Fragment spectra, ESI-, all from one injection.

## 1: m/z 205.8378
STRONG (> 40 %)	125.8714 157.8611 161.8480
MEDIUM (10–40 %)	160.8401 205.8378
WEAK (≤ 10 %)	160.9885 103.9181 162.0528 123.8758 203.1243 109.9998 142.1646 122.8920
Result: Likely inorganic or metal-containing ion. Retention 959 s. CE 25.

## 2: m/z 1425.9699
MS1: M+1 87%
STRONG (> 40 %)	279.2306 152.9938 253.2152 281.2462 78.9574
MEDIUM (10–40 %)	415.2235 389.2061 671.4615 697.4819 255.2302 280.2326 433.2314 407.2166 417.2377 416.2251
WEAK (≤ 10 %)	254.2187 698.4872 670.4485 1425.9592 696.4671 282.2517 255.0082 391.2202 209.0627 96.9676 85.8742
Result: Ion formula probably C79H143O17P2-. Class: Glycerophospholipids. Retention 959 s. CE 25.
Annotated peaks: 1425.9592: precursor | 417.2377: C21H38O6P- | 407.2166: C19H36O7P- | 389.2061: C19H34O6P- | 281.2462: C18H33O2- | 279.2306: C18H31O2- | 255.2302: C16H31O2- | 253.2152: C16H29O2- | 152.9938: C3H6O5P-

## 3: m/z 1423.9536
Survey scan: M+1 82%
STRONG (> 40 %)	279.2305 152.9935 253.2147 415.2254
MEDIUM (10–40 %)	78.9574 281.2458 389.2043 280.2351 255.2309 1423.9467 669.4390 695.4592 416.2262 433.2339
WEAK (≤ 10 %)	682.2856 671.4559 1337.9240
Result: Likely formula C79H142O17P2 ([M-H]-, ion C79H141O17P2-). Class: Glycerophospholipids. Retention 959 s. CE 25.
Annotated peaks: 1423.9467: precursor | 415.2254: C28H31O3- | 281.2458: C18H33O2- | 279.2305: C18H31O2- | 255.2309: C16H31O2- | 253.2147: C16H29O2-

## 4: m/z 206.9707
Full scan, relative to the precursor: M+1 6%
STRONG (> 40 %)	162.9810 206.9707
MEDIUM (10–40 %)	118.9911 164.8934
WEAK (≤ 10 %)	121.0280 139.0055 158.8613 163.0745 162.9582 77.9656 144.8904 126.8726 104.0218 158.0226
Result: Likely inorganic or metal-containing ion. A better scan would help confirm this. Retention 960 s. CE 25.

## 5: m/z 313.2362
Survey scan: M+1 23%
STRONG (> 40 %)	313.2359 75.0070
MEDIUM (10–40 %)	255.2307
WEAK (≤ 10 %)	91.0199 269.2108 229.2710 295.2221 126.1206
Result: Likely formula C18H34O4 ([M-H]-, ion C18H33O4-). Retention 960 s. CE 25.

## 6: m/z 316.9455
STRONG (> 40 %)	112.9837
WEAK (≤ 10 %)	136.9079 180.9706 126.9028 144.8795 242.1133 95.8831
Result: Likely inorganic or metal-containing ion. The spectrum may be mixed. Retention 960 s. CE 25.

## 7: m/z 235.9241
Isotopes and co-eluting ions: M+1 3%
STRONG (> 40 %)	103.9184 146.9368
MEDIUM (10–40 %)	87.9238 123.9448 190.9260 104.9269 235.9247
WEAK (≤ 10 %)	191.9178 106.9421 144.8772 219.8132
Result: Likely inorganic or metal-containing ion. Retention 960 s. CE 25.

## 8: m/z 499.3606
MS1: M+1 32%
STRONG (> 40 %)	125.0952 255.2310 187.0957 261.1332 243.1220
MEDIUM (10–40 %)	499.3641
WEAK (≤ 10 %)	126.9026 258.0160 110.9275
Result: Ion formula C28H51O7-; adduct and structure open. Class: Glycerolipids. Retention 961 s. CE 25.
Annotated peaks: 499.3641: precursor | 261.1332: C12H21O6- | 255.2310: C16H31O2- | 243.1220: C12H19O5- | 187.0957: C9H15O4-

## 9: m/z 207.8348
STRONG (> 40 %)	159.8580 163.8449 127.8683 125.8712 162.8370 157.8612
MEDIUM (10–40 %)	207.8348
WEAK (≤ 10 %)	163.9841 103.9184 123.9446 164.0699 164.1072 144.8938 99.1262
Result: Likely inorganic or metal-containing ion. Retention 961 s. CE 25.

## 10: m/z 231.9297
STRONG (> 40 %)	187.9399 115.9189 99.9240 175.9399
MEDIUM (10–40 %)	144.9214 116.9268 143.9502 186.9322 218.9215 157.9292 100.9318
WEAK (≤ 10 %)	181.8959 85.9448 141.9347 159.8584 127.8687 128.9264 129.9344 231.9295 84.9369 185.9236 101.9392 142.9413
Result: Likely inorganic or metal-containing ion. Retention 961 s. CE 25.

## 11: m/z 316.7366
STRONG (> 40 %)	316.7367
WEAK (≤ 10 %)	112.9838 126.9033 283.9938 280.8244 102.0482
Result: Likely inorganic or metal-containing ion. Retention 962 s. CE 25.

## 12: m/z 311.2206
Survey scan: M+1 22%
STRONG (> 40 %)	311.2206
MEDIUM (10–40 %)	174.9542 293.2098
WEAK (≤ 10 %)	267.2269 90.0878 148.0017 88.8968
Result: Ion formula probably C18H31O4-. Retention 962 s. CE 25.

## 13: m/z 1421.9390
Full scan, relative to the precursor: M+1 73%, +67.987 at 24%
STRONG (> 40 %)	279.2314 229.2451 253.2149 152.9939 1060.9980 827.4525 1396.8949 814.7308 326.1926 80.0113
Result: Tentatively the lipid CL 70:7 (C79H140O17P2, [M-H]-). A better scan would help confirm this. Retention 963 s. CE 25.
Annotated peaks: 279.2314: C18H31O2- | 253.2149: C16H29O2- | 152.9939: C3H6O5P-

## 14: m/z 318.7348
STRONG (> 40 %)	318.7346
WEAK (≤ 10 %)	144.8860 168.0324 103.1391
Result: Likely inorganic or metal-containing ion. A better scan would help confirm this. Retention 963 s. CE 25.

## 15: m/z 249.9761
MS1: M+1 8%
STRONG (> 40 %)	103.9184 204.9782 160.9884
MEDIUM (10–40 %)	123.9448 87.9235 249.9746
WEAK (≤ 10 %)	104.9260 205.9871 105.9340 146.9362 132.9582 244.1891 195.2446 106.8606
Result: Likely inorganic or metal-containing ion. Retention 963 s. CE 25.

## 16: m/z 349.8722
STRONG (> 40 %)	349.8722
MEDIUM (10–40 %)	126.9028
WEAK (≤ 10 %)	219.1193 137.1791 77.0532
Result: Likely inorganic or metal-containing ion. A better scan would help confirm this. Retention 963 s. CE 25.

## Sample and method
Instrument: Thermo Q Exactive Plus Orbitrap
This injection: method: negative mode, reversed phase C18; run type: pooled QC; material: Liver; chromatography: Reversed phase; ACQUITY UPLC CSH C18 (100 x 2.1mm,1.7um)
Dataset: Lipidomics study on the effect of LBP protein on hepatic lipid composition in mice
